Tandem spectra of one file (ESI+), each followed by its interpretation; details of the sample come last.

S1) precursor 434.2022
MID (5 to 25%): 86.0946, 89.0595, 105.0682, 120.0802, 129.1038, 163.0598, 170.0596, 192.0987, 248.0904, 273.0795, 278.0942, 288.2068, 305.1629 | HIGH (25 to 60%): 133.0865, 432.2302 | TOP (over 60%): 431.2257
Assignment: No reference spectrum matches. Formula: undetermined. By mass alone: 163.0598 C6H11O5+, 120.0802 C8H10N+, 89.0595 C4H9O2+. Often a marker: 163.0598 (hexose oxonium), 120.0802 (phenylalanine immonium), 89.0595 (polyethylene glycol unit); isomers are possible. Eluted at 218 s.

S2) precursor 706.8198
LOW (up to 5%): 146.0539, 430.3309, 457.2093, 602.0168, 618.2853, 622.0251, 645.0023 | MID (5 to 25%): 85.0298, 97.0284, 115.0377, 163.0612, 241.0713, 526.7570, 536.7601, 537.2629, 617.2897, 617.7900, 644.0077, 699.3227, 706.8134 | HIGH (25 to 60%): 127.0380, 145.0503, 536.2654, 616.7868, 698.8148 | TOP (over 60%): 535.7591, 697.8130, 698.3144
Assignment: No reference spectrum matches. Formula: undetermined. By mass alone: 145.0503 C7H5N4+, 97.0284 C5H5O2+. Eluted at 222 s.

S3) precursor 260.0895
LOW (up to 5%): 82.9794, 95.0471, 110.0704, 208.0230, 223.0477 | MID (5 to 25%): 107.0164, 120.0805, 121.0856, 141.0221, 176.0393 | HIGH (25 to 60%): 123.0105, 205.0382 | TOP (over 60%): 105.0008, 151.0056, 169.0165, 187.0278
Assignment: The ion is C12H15NNaO4+. This ion alone may not settle the call. Much of the strong signal is not assigned to this ion. Eluted at 230 s.

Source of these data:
Source given for the study: food metagenome
Instrument: maXis
Preparation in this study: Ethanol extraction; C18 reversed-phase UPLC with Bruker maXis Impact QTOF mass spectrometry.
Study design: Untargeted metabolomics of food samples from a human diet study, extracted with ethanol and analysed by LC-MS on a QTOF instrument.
Method: C18 RP-UPLC, Bruker maXis Impact QTOF
Material: food
Extract: ethanol
Data set: ONR - Human Diet - QTOF
Keywords: food
MassIVE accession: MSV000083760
